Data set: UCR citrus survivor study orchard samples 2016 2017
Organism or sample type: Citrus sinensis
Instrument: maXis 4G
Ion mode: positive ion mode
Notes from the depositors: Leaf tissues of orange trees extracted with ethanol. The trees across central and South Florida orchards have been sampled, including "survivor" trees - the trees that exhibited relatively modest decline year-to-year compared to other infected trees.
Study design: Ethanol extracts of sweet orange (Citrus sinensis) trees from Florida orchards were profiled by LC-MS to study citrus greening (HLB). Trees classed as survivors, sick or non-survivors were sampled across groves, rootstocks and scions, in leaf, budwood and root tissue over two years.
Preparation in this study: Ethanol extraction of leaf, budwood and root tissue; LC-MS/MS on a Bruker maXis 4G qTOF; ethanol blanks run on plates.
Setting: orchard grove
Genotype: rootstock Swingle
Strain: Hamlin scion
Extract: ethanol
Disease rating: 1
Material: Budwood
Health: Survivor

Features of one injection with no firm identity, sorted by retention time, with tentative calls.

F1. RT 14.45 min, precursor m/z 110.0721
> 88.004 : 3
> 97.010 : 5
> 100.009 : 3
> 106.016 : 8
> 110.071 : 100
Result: Likely formula C5H7N3 ([M+H]+, ion C5H8N3+).

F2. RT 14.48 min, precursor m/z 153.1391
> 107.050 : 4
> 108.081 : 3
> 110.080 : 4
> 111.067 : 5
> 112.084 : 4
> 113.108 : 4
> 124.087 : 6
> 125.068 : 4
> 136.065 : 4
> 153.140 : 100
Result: Ion formula probably C9H17N2+. A better scan would help confirm this.

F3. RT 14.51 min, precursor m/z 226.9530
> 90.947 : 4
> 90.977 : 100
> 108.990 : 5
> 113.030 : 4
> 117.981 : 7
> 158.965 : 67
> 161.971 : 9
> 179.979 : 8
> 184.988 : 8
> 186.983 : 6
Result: Likely inorganic or metal-containing ion. Estimated probability 0.80.

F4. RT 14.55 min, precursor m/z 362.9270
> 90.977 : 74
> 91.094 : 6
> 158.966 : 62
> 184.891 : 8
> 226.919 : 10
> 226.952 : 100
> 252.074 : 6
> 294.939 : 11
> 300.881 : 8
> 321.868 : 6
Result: Likely inorganic or metal-containing ion. Estimated probability 0.80.

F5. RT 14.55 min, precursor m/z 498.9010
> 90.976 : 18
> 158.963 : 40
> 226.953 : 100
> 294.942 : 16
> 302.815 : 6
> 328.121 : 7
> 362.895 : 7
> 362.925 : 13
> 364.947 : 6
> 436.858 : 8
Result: Likely inorganic or metal-containing ion. Estimated probability 0.80.

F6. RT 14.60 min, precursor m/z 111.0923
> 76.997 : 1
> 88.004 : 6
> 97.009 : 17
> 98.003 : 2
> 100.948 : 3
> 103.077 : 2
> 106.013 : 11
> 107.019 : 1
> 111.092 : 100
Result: Ion formula probably C6H11N2+. A better scan would help confirm this.

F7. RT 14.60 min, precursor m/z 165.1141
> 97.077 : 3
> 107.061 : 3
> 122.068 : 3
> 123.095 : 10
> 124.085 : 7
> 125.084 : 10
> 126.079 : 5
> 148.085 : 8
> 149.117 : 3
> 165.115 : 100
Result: Ion formula probably C8H13N4+.

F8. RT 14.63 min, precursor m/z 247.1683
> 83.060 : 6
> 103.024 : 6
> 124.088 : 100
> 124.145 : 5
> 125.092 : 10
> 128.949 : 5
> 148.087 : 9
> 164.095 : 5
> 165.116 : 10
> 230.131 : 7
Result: Ion formula probably C12H19N6+. A better scan would help confirm this. Estimated probability 0.87.
Peaks: 83.060 C4H7N2+ loss of C8H12N4 | 124.088 C6H10N3+ loss of C6H9N3 | 148.087 C8H10N3+ loss of C4H9N3 | 164.095 C7H10N5+ loss of C5H9N | 165.116 C8H13N4+ loss of C4H6N2

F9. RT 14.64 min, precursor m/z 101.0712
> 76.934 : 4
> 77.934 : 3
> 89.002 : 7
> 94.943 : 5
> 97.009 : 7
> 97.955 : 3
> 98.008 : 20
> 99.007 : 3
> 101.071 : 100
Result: Ion formula probably C4H9N2O+. A better scan would help confirm this.

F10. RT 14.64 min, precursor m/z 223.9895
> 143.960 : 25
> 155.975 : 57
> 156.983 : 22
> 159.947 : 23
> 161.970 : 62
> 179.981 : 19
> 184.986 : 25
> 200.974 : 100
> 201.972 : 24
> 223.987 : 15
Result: Likely inorganic or metal-containing ion. Estimated probability 0.80.

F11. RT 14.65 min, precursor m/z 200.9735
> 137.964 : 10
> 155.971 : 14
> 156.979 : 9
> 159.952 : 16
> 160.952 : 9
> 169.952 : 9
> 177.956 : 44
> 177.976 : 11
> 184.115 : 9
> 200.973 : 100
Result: Likely inorganic or metal-containing ion. A better scan would help confirm this. Estimated probability 0.77.

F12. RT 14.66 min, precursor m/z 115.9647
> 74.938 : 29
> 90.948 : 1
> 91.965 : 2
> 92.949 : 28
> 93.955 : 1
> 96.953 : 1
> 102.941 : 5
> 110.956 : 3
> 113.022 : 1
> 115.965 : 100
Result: Likely inorganic or metal-containing ion. Estimated probability 0.80.

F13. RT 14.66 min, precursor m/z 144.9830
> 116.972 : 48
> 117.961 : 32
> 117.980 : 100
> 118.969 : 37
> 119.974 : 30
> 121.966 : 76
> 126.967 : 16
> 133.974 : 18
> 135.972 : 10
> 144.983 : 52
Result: Likely inorganic or metal-containing ion. Estimated probability 0.80.

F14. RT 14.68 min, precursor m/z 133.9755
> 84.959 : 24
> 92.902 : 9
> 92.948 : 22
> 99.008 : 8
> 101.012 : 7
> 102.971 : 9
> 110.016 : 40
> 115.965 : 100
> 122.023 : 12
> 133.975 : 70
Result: Likely nickel adduct ion: NiC2H6NO2+. A better scan would help confirm this. Estimated probability 0.71.

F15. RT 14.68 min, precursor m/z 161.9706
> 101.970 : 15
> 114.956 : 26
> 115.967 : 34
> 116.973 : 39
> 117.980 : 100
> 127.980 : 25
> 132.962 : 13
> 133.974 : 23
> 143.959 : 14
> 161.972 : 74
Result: Likely inorganic or metal-containing ion. A better scan would help confirm this. Estimated probability 0.76.

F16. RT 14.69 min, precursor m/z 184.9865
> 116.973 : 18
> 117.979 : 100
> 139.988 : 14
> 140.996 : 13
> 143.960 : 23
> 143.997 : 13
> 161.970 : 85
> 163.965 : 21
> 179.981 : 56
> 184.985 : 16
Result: Likely inorganic or metal-containing ion. Estimated probability 0.80.

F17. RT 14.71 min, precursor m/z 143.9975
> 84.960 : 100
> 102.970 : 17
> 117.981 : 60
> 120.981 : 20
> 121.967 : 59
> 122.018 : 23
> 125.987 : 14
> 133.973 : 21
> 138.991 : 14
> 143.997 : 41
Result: Likely inorganic or metal-containing ion. Estimated probability 0.80.

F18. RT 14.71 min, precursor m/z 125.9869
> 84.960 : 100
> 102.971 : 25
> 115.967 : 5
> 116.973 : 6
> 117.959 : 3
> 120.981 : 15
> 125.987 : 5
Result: Likely calcium adduct ion: CaC3H4NO2+. Estimated probability 0.65.

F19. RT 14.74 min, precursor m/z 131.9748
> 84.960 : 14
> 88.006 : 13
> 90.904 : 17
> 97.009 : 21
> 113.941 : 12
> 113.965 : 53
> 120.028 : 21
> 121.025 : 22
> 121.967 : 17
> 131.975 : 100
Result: Likely inorganic or metal-containing ion. A better scan would help confirm this. Estimated probability 0.76.

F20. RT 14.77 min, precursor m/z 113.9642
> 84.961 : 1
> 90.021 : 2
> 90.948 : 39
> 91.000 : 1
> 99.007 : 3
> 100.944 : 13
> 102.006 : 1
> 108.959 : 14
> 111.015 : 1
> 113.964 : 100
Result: Likely inorganic or metal-containing ion. Estimated probability 0.80.

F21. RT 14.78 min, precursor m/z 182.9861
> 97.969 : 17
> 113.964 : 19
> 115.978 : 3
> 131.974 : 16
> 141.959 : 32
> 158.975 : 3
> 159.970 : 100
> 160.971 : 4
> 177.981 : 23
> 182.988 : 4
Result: Likely inorganic or metal-containing ion. Estimated probability 0.80.

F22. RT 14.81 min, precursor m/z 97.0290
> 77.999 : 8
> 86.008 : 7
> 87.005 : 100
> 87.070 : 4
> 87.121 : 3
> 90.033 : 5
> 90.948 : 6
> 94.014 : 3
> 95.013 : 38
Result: Ion formula probably C5H5O2+. A better scan would help confirm this.

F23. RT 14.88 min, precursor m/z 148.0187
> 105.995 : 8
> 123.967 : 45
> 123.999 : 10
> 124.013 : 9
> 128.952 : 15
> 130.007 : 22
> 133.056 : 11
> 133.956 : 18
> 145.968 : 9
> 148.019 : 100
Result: Likely inorganic or metal-containing ion. A better scan would help confirm this. Estimated probability 0.73.

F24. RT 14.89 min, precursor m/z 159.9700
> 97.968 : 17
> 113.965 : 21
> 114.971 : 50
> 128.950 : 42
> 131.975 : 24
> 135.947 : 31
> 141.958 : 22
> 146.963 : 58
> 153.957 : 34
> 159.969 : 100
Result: Likely inorganic or metal-containing ion. Estimated probability 0.80.

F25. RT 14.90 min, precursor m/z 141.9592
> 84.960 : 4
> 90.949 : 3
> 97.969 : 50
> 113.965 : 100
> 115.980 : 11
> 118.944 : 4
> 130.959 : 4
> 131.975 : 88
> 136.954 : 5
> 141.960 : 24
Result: Likely inorganic or metal-containing ion. Estimated probability 0.80.

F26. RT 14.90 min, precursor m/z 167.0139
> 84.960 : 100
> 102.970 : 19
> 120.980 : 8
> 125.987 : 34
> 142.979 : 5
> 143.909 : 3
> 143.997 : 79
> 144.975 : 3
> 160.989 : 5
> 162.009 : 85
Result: Likely inorganic or metal-containing ion. Estimated probability 0.80.

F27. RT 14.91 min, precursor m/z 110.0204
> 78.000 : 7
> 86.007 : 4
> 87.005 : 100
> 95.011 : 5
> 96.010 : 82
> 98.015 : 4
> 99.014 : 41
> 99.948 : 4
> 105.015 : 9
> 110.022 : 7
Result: Likely magnesium adduct ion: MgC2H7O2Na+. A better scan would help confirm this. Estimated probability 0.74.

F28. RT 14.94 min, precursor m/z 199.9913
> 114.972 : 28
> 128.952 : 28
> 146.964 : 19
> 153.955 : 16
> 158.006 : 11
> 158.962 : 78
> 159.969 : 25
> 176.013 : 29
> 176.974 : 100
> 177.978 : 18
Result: Likely inorganic or metal-containing ion. Estimated probability 0.80.

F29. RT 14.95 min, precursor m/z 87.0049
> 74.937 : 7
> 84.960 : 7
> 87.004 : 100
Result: Likely inorganic or metal-containing ion. A better scan would help confirm this. Estimated probability 0.78.

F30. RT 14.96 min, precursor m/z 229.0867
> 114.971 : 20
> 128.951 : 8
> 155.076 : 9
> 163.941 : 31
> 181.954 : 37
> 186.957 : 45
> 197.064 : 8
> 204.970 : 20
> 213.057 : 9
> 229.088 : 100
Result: The ion is C14H13O3+. A better scan would help confirm this. Much of the strong signal is not assigned to this ion.

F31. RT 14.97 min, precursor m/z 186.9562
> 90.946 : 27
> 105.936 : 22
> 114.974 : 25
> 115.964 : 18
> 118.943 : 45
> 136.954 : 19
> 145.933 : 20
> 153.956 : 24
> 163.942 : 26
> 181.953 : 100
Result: Likely inorganic or metal-containing ion. Estimated probability 0.80.

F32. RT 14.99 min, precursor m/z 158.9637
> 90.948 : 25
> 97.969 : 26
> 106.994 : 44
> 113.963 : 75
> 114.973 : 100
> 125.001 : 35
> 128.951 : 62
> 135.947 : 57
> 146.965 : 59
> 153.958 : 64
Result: Likely inorganic or metal-containing ion. A better scan would help confirm this. Estimated probability 0.65.

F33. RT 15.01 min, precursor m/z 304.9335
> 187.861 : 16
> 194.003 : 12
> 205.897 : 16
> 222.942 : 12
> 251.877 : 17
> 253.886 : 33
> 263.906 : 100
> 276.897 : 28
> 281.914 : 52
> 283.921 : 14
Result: Likely inorganic or metal-containing ion. A better scan would help confirm this. Estimated probability 0.75.
